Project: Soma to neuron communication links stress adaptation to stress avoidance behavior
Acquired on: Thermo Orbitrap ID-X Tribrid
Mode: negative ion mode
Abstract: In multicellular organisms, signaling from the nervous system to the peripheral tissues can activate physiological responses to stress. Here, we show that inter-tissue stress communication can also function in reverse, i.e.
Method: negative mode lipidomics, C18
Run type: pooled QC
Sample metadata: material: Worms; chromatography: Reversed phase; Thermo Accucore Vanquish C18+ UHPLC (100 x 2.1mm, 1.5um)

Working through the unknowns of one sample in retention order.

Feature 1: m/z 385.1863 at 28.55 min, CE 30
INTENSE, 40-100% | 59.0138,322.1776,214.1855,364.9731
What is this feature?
Composition C19H29O8-; not identified further. A better scan would help confirm this. Estimated probability 0.95. The spectrum may be mixed.
Fragment ions: 59.0138 C2H3O2-; 322.1776 C18H26O5-•

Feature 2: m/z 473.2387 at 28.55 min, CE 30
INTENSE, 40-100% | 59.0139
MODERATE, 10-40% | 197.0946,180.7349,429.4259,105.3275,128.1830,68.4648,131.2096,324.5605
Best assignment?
Tentative composition C23H37O10-. A better scan would help confirm this. Much of the strong signal is not assigned to this ion. The spectrum may be mixed.

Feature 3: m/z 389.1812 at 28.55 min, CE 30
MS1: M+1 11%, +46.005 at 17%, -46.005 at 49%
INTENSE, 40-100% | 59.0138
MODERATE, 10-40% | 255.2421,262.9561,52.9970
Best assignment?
Tentative composition C18H29O9-. Estimated probability 0.72.
Fragment ions: 59.0138 C2H3O2-

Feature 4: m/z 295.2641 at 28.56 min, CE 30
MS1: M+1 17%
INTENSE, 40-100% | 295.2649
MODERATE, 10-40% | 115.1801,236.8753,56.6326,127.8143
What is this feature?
Composition C19H35O2-; not identified further. A better scan would help confirm this.

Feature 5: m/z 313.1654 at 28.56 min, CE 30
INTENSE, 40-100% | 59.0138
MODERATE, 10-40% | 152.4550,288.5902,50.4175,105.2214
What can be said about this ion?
Composition C16H25O6-; not identified further. A better scan would help confirm this. Much of the strong signal is not assigned to this ion. The spectrum may be mixed.

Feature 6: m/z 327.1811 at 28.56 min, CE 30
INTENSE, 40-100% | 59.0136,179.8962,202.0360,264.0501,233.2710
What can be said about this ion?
Tentative composition C17H27O6-. A better scan would help confirm this. The spectrum may be mixed.

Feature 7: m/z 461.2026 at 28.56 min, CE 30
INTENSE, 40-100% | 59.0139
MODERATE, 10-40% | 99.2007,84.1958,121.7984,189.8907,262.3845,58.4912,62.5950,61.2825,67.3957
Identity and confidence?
Tentative composition C21H33O11-. A better scan would help confirm this. Much of the strong signal is not assigned to this ion. The spectrum may be mixed.

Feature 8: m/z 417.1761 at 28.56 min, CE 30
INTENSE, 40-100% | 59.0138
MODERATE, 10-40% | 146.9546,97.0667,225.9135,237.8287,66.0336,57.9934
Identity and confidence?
Tentative composition C19H29O10-. Estimated probability 0.76. The spectrum may be mixed.
Fragment ions: 59.0138 C2H3O2-; 97.0667 C6H9O-

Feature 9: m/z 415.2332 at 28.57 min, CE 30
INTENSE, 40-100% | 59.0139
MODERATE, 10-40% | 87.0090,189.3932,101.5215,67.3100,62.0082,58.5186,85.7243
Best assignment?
Composition C21H35O8-; not identified further. Estimated probability 0.94. The spectrum may be mixed.
Fragment ions: 59.0139 C2H3O2-; 87.0090 C3H3O3-

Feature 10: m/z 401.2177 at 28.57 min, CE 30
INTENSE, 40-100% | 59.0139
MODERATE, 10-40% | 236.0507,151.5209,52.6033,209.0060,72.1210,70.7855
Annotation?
Tentative composition C20H33O8-. Much of the strong signal is not assigned to this ion. The spectrum may be mixed.

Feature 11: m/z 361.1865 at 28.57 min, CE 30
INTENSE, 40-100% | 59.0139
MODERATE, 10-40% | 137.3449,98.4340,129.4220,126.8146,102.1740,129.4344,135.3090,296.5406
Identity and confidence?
Tentative composition C17H29O8-. A better scan would help confirm this. Much of the strong signal is not assigned to this ion. The spectrum may be mixed.

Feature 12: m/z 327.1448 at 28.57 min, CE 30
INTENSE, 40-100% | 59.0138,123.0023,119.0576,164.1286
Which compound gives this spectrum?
Tentative composition C16H23O7-. A better scan would help confirm this. The spectrum may be mixed.

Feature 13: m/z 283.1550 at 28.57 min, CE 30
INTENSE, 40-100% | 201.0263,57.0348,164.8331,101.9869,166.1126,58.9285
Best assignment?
Tentative composition C15H23O5-. A better scan would help confirm this. The spectrum may be mixed.

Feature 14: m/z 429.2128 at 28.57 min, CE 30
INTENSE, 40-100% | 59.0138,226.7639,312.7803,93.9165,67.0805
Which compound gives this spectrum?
Tentative composition C21H33O9-. A better scan would help confirm this. Much of the strong signal is not assigned to this ion. The spectrum may be mixed.

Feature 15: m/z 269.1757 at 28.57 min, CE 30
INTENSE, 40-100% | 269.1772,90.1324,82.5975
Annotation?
Tentative composition C15H25O4-. A better scan would help confirm this. The spectrum may be mixed.

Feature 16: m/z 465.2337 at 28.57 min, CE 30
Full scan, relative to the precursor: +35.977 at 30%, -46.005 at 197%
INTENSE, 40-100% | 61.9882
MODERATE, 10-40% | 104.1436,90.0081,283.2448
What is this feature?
Tentative composition C21H37O11-. Another ion of the same compound would help confirm this. Much of the strong signal is not assigned to this ion.

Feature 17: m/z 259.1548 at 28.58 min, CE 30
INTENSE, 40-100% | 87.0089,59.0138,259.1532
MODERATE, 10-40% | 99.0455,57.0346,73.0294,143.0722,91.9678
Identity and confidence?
Formula candidates: C13H23O5- 0.94. The first would be C13H24O5 as [M-H]-. If C13H23O5-: main product ions: 143.0722 C7H11O3-, 99.0455 C5H7O2-, 87.0089 C3H3O3-, 73.0294 C3H5O2-, 59.0138 C2H3O2-, 57.0346 C3H5O-. The spectrum may be mixed.

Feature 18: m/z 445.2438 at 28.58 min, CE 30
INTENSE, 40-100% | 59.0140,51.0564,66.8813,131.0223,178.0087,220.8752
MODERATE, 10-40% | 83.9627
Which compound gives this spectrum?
Tentative composition C22H37O9-. A better scan would help confirm this. Much of the strong signal is not assigned to this ion. The spectrum may be mixed.

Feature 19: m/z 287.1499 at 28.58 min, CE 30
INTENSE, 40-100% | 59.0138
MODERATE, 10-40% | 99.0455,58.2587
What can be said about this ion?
Composition C14H23O6-; not identified further. Estimated probability 0.97. The spectrum may be mixed.
Fragment ions: 59.0138 C2H3O2-; 99.0455 C5H7O2- loss of C9H16O4

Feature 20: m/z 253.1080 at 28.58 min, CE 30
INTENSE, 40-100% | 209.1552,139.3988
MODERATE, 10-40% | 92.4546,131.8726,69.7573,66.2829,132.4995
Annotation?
Tentative composition C13H17O5-. Another ion of the same compound would help confirm this. The spectrum may be mixed.

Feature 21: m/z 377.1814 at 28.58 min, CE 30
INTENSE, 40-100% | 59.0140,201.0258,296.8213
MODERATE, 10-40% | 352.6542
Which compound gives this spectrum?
Tentative composition C17H29O9-. A better scan would help confirm this. Estimated probability 0.77. The spectrum may be mixed.
Fragment ions: 59.0140 C2H3O2-; 201.0258 C4H9O9- loss of C13H20

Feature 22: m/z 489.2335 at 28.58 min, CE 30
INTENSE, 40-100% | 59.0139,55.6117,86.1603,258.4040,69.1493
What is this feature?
Tentative composition C23H37O11-. Another ion of the same compound would help confirm this. Much of the strong signal is not assigned to this ion. The spectrum may be mixed.

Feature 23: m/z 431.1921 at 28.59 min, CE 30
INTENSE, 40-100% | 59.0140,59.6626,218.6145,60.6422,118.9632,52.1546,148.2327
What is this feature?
Composition C20H31O10-; not identified further. A better scan would help confirm this. Much of the strong signal is not assigned to this ion. The spectrum may be mixed.

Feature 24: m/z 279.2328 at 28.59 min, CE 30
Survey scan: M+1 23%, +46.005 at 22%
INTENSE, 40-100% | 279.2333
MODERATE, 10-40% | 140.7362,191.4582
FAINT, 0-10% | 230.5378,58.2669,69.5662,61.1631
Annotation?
Composition C18H31O2-; not identified further. A better scan would help confirm this.

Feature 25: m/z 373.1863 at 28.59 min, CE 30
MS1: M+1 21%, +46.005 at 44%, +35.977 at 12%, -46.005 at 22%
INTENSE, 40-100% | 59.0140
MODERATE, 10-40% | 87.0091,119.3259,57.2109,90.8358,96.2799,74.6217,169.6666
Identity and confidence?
Composition C18H29O8-; not identified further. Much of the strong signal is not assigned to this ion.
